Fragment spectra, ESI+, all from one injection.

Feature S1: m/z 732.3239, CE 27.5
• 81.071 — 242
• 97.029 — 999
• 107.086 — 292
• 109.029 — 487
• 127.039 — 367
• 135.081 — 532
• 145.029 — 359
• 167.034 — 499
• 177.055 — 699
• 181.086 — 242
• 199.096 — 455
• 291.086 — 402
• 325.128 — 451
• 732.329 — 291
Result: Small ions: 135.081 C9H11O+, 127.039 C6H7O3+, 109.029 C6H5O2+, 107.086 C8H11+, 97.029 C5H5O2+, 81.071 C6H9+. Ranked ion formulas (unconfirmed): C37H50NO14+ (97% of fragment height). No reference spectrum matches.

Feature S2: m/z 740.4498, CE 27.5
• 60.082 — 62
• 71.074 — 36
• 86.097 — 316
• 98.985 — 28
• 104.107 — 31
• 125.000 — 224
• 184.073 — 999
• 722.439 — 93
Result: Ranked ion formulas (unconfirmed): C39H67NO10P+ (86% of fragment height). The first would be C39H66NO10P as [M+H]+. If C39H67NO10P+: fragments: 722.439 C39H65NO9P+, 184.073 C5H15NO4P+, 125.000 C2H6O4P+, 86.097 C5H12N+, 60.082 C3H10N+. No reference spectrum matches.

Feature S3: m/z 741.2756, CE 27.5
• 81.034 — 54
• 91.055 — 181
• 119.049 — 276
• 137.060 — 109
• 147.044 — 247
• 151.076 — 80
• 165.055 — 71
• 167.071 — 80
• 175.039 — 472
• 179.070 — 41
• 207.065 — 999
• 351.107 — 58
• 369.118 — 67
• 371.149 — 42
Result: Tentative composition C38H45O15+.
Assigned peaks: 371.149 = C21H23O6+; 369.118 = C17H21O9+; 351.107 = C17H19O8+; 207.065 = C11H11O4+; 179.070 = C10H11O3+; 175.039 = C10H7O3+; 167.071 = C9H11O3+; 165.055 = C9H9O3+; 151.076 = C9H11O2+; 147.044 = C9H7O2+; 137.060 = C8H9O2+; 119.049 = C8H7O+; 91.055 = C7H7+; 81.034 = C5H5O+

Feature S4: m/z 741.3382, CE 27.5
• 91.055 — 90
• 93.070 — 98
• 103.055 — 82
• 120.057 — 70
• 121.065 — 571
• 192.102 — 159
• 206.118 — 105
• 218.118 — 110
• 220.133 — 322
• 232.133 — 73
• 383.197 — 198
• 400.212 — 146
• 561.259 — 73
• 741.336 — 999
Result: Small ions: 121.065 C8H9O+, 103.055 C8H7+, 93.070 C7H9+, 91.055 C7H7+. Ranked ion formulas (unconfirmed): C42H49N2O10+ (96% of fragment height). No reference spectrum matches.

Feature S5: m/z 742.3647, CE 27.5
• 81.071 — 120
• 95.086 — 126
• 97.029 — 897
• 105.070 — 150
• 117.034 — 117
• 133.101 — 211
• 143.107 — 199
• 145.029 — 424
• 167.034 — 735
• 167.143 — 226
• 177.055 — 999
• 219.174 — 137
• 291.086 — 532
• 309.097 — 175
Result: C36H56NO15+; most likely C36H52O15 as [M+NH4]+. No structure assigned.
Assigned peaks: 309.097 = C15H17O7+; 291.086 = C15H15O6+; 219.174 = C15H23O+; 177.055 = C10H9O3+; 167.143 = C11H19O+; 167.034 = C8H7O4+; 145.029 = C9H5O2+; 143.107 = C8H15O2+; 133.101 = C10H13+; 117.034 = C8H5O+; 105.070 = C8H9+; 97.029 = C5H5O2+; 95.086 = C7H11+; 81.071 = C6H9+

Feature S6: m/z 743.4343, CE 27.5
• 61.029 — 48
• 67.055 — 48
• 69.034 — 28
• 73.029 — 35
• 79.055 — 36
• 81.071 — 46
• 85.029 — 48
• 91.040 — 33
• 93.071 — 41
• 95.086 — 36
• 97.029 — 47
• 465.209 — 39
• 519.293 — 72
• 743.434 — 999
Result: Small ions: 97.029 C5H5O2+, 95.086 C7H11+, 93.071 C7H9+, 91.040 C3H7O3+, 85.029 C4H5O2+, 81.071 C6H9+. No confident formula. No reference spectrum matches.

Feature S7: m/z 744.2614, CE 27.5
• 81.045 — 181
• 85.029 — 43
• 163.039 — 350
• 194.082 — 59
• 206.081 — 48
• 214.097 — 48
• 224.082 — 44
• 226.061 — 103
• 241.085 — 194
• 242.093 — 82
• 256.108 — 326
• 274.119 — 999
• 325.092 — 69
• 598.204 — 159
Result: Losses from the precursor: C6H10O4 to 598.204. Small ions: 81.045 C4H5N2+. Ranked ion formulas (unconfirmed): C35H42N3O15+ (94% of fragment height). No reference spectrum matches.

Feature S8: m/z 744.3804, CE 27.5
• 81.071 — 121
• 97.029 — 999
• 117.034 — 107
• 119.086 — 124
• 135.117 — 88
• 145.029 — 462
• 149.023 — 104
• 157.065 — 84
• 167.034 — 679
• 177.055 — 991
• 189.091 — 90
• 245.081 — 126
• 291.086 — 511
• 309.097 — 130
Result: Ranked ion formulas (unconfirmed): C36H58NO15+ (100% of fragment height). The first would be C36H54O15 as [M+NH4]+. If C36H58NO15+: fragment formulas: 309.097 C15H17O7+, 291.086 C15H15O6+, 245.081 C14H13O4+, 189.091 C12H13O2+, 177.055 C10H9O3+, 167.034 C8H7O4+, 157.065 C11H9O+, 149.023 C8H5O3+, 145.029 C9H5O2+, 135.117 C10H15+, 119.086 C9H11+, 117.034 C8H5O+, 97.029 C5H5O2+, 81.071 C6H9+. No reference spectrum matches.

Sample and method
Source given for the study: Osmanthus fragrans
Instrument: Q Exactive
Study: Reference metabolome of Osmanthus fragrans, several tissues, redundant spectra removed
